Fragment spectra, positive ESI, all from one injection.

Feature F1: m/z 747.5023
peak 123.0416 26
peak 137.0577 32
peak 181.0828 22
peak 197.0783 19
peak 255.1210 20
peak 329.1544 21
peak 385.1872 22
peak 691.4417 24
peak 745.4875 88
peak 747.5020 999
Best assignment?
Neutral losses: C4H8 to 691.4417. Tentative formulas, best first: C41H72NaO10+ (score 0.11, explains 88%). Elutes at 7.6 min.

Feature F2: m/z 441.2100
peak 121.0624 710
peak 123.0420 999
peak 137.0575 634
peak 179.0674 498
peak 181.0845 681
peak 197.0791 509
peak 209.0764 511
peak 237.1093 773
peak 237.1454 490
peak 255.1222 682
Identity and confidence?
C20H34NaO9+; most likely C20H34O9 as [M+Na]+. No structure assigned. A better scan would help confirm this. (p = 0.77). Elutes at 7.3 min.
Fragment ions: m/z 121.0624 C6H10NaO+; m/z 179.0674 C8H12NaO3+; m/z 237.1454 C12H22NaO3+

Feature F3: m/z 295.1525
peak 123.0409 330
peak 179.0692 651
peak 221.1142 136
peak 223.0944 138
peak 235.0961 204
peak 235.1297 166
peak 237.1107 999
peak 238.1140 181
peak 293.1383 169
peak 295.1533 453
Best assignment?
Best ion formula, uncertain: C14H24NaO5+. A better scan would help confirm this. Elutes at 7.5 min.

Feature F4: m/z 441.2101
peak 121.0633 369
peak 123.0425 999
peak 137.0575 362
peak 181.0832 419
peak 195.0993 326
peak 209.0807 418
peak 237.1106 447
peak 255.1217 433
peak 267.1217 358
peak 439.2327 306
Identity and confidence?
C20H34NaO9+; most likely C20H34O9 as [M+Na]+. No structure assigned. A better scan would help confirm this. (p = 0.75). Elutes at 7.3 min.
Fragment ions: m/z 181.0832 C8H14NaO3+

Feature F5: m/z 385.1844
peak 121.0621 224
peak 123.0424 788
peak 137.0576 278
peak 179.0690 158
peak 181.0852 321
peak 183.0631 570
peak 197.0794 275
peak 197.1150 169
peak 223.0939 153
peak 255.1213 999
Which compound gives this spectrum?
Best ion formula, uncertain: C17H30NaO8+. (p = 0.60). Elutes at 7.6 min.
Fragment ions: m/z 121.0621 C6H10NaO+; m/z 179.0690 C10H11O3+; m/z 181.0852 C10H13O3+; m/z 183.0631 C7H12NaO4+; m/z 197.1150 C9H18NaO3+; m/z 223.0939 C10H16NaO4+

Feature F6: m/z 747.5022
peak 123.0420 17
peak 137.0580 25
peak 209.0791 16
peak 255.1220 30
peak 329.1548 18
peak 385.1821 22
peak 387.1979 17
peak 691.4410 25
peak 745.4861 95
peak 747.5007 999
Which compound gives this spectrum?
Neutral losses: C4H8 to 691.4410. Tentative formulas, best first: C41H72NaO10+ (score 0.14, explains 92%). Elutes at 7.5 min.

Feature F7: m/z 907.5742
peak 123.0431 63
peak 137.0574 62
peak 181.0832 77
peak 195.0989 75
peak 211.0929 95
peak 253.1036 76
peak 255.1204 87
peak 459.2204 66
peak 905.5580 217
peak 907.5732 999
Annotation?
Best ion formula, uncertain: C48H84NaO14+. A better scan would help confirm this. (p = 0.70). Elutes at 7.5 min.
Chance of each structure for C48H84O14 [M+Na]+: Alborixin, CCC1OC(C2(C)CC(C)C(O)(C3(C)CCC(C(O)C4(O)OC(CC5(O)OC(C(C)C(O)CC6OC(C(C)C(=O)O)C(C)CC6C)CCC5C)C(C)CC4C)O3)O2)CCC1(C)O 0.27; CCC1OC(C2(C)CC(C)C(O)(C3(C)CCC(C(OC)C4(O)OC(CC5(O)OC(C(C)C(O)CC6CCC(C)C(C(C)C(=O)O)O6)CCC5C)C(C)CC4C)O3)O2)CCC1(C)O 0.12; none of these 0.61
Fragment ions: m/z 181.0832 C8H14NaO3+; m/z 211.0929 C9H16NaO4+; m/z 253.1036 C11H18NaO5+; m/z 907.5732 C48H84NaO14+ precursor

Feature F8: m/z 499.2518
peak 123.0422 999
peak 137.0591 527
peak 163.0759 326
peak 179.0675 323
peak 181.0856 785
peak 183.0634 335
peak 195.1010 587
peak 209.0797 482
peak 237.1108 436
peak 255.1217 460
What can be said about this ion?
Tentative formulas, best first: C23H40NaO10+ (score 0.15, explains 100%). Elutes at 7.4 min.

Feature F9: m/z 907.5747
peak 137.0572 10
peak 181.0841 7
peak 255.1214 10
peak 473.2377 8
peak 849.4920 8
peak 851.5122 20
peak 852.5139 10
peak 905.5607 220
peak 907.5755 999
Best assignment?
Best ion formula, uncertain: C48H84NaO14+. A better scan would help confirm this. Elutes at 7.4 min.

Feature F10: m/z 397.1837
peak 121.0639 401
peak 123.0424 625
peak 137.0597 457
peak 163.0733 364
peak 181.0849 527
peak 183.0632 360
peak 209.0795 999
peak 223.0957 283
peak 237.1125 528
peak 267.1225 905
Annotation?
C18H30NaO8+; most likely C18H30O8 as [M+Na]+. No structure assigned. A better scan would help confirm this. (p = 0.84). Elutes at 7.6 min.
Fragment ions: m/z 121.0639 C8H9O+; m/z 163.0733 C8H12NaO2+; m/z 181.0849 C10H13O3+; m/z 183.0632 C7H12NaO4+; m/z 223.0957 C12H15O4+; m/z 267.1225 C14H19O5+

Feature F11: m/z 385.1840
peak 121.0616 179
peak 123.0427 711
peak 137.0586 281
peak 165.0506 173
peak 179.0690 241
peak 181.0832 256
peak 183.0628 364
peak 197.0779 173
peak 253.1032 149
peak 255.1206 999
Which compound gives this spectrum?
Best ion formula, uncertain: C17H30NaO8+. (p = 0.60). Elutes at 7.4 min.
Fragment ions: m/z 121.0616 C6H10NaO+; m/z 165.0506 C7H10NaO3+; m/z 179.0690 C10H11O3+; m/z 181.0832 C8H14NaO3+; m/z 183.0628 C7H12NaO4+; m/z 253.1032 C11H18NaO5+

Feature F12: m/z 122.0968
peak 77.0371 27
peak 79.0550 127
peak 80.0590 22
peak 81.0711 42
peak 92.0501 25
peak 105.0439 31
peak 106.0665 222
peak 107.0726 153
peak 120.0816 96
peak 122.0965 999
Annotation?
C8H12N+; most likely C8H11N as [M+H]+. No structure assigned. Elutes at 7.7 min.

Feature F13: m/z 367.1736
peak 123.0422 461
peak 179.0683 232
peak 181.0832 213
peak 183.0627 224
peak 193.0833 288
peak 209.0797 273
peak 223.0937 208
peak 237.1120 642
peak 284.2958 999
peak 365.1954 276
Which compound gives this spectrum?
Best ion formula, uncertain: C19H27O7+. A better scan would help confirm this. Some main peaks are unassigned, so the spectrum may be mixed. Elutes at 7.3 min.

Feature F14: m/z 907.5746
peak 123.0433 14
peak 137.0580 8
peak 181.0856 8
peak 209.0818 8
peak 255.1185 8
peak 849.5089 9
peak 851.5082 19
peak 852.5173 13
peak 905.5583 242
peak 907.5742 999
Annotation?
Best ion formula, uncertain: C48H84NaO14+. A better scan would help confirm this. Elutes at 7.3 min.

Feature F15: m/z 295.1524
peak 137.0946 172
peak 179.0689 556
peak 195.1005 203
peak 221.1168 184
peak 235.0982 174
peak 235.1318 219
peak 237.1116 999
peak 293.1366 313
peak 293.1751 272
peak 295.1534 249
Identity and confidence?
Best ion formula, uncertain: C14H24NaO5+. A better scan would help confirm this. Elutes at 7.6 min.

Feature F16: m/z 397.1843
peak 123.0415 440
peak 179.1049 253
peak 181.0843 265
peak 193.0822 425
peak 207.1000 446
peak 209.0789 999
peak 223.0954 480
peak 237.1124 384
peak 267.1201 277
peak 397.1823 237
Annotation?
C18H30NaO8+; most likely C18H30O8 as [M+Na]+. No structure assigned. A better scan would help confirm this. (p = 0.84). Elutes at 7.4 min.
Fragment ions: m/z 193.0822 C9H14NaO3+; m/z 397.1823 C18H30NaO8+ precursor

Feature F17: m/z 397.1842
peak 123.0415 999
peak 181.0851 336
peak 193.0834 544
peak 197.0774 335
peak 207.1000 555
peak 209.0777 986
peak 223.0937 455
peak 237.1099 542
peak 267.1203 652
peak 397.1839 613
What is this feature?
Best ion formula, uncertain: C20H29O8+. Some main peaks are unassigned, so the spectrum may be mixed. Elutes at 7.6 min.

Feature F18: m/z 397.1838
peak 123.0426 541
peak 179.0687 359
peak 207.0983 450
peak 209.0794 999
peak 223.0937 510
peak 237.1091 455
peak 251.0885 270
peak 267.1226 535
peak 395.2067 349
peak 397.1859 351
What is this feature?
Best ion formula, uncertain: C18H30NaO8+. A better scan would help confirm this. (p = 0.73). Elutes at 7.7 min.
Fragment ions: m/z 207.0983 C10H16NaO3+; m/z 223.0937 C10H16NaO4+; m/z 251.0885 C11H16NaO5+; m/z 267.1226 C14H19O5+; m/z 397.1859 C18H30NaO8+ precursor

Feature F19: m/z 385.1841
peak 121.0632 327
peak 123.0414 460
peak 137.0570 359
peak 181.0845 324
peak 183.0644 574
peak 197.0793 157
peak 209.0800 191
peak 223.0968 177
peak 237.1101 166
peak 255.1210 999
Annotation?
Best ion formula, uncertain: C17H30NaO8+. (p = 0.60). Elutes at 7.5 min.
Fragment ions: m/z 183.0644 C9H11O4+

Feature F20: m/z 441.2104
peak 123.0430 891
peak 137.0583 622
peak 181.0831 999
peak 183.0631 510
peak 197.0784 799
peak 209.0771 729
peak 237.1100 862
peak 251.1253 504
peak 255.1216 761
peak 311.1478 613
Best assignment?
C20H34NaO9+; most likely C20H34O9 as [M+Na]+. No structure assigned. A better scan would help confirm this. (p = 0.80). Elutes at 7.3 min.
Fragment ions: m/z 181.0831 C8H14NaO3+; m/z 183.0631 C7H12NaO4+

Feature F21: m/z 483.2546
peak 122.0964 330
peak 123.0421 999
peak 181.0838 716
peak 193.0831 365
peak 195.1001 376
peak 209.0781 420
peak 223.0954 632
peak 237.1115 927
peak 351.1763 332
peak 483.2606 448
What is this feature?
Best ion formula, uncertain: C23H40NaO9+. A better scan would help confirm this. (p = 0.68). Elutes at 7.8 min.
Fragment ions: m/z 181.0838 C8H14NaO3+; m/z 193.0831 C9H14NaO3+; m/z 351.1763 C17H28NaO6+; m/z 483.2606 C23H40NaO9+ precursor

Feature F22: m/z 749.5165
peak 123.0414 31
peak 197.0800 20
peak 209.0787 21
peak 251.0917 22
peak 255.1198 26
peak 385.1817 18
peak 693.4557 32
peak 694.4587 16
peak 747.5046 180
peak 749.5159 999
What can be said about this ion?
Neutral losses: C4H8 to 693.4557. Tentative formulas, best first: C41H74NaO10+ (score 0.15, explains 100%). Elutes at 7.6 min.

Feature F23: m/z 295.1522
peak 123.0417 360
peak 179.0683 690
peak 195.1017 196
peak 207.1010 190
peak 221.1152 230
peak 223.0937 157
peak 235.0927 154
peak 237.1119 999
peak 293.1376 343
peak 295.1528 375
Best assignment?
Best ion formula, uncertain: C14H24NaO5+. (p = 0.80). Elutes at 7.6 min.
Chance of each structure for C14H24O5 [M+Na]+: 1,2-bis[(4S)-2,2-dimethyl-1,3-dioxolan-4-yl]but-3-en-2-ol, C=CC(O)(CC1COC(C)(C)O1)C1COC(C)(C)O1 0.16; none of these 0.84
Fragment ions: m/z 179.0683 C8H12NaO3+; m/z 207.1010 C12H15O3+ (C2H9NaO2 lost); m/z 223.0937 C10H16NaO4+ (C4H8O lost); m/z 235.0927 C11H16NaO4+ (C3H8O lost); m/z 295.1528 C14H24NaO5+ precursor

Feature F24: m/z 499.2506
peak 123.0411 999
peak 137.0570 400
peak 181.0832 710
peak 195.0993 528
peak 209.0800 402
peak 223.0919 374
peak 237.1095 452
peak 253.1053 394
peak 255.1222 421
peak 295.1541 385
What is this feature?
Tentative formulas, best first: C23H40NaO10+ (score 0.13, explains 91%). Elutes at 7.5 min.

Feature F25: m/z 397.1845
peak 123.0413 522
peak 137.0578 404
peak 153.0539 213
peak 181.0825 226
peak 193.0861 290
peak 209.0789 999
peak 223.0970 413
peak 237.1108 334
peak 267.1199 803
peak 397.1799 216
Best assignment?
Best ion formula, uncertain: C20H29O8+. A better scan would help confirm this. (p = 0.74). Elutes at 7.5 min.
Chance of each structure for C20H28O8 [M+H]+: COC(=O)C=CC(=O)OC1OC2OC3(C)CCC4C(C)CCC(C1C)C24OO3 0.25; none of these 0.75
Fragment ions: m/z 153.0539 C8H9O3+; m/z 193.0861 C11H13O3+; m/z 223.0970 C12H15O4+; m/z 267.1199 C14H19O5+

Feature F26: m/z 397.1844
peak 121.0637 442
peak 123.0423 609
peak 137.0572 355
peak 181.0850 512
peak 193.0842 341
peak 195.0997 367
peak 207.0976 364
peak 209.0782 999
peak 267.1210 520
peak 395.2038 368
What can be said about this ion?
Best ion formula, uncertain: C20H29O8+. Some main peaks are unassigned, so the spectrum may be mixed. Elutes at 7.7 min.

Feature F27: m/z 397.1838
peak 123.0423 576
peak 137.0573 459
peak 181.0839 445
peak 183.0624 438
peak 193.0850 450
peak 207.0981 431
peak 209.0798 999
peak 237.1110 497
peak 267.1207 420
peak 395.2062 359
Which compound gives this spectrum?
C18H30NaO8+; most likely C18H30O8 as [M+Na]+. No structure assigned. A better scan would help confirm this. (p = 0.77). Elutes at 7.8 min.
Fragment ions: m/z 181.0839 C8H14NaO3+; m/z 183.0624 C7H12NaO4+; m/z 193.0850 C11H13O3+; m/z 207.0981 C10H16NaO3+

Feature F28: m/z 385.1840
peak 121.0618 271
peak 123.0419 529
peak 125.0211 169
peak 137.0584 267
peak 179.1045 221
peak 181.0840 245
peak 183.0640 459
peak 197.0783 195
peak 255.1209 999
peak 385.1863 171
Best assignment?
Best ion formula, uncertain: C17H30NaO8+. (p = 0.60). Elutes at 7.5 min.
Fragment ions: m/z 121.0618 C6H10NaO+; m/z 125.0211 C4H6NaO3+; m/z 179.1045 C9H16NaO2+; m/z 183.0640 C9H11O4+; m/z 385.1863 C17H30NaO8+ precursor

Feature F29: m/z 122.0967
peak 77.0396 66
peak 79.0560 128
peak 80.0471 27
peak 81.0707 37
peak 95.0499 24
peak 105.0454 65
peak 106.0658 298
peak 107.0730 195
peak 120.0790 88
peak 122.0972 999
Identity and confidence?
C8H12N+; most likely C8H11N as [M+H]+. No structure assigned. (p = 0.89). Elutes at 7.2 min.
Chance of each structure for C8H11N [M+H]+: 2,4,6-Trimethylpyridine, Cc1cc(C)nc(C)c1 0.21; 3,5-Xylidine, Cc1cc(C)cc(N)c1 0.04; 2,3-Xylidine, Cc1cccc(N)c1C 0.03; 2,4-Dimethylaniline, Cc1ccc(N)c(C)c1 0.03; none of these 0.69
Fragment ions: m/z 77.0396 C6H5+ (C2H7N lost); m/z 81.0707 C6H9+ (C2H3N lost); m/z 106.0658 C7H8N+ (CH4 lost); m/z 122.0972 C8H12N+ precursor

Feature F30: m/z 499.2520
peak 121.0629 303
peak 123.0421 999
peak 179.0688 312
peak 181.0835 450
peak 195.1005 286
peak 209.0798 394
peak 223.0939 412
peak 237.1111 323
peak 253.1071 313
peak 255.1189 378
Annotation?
Tentative formulas, best first: C23H40NaO10+ (score 0.14, explains 96%). Elutes at 7.4 min.

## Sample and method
Acquired on: impact HD
Run type: blank
Method: LC-MS/MS, Bruker impact HD
Title: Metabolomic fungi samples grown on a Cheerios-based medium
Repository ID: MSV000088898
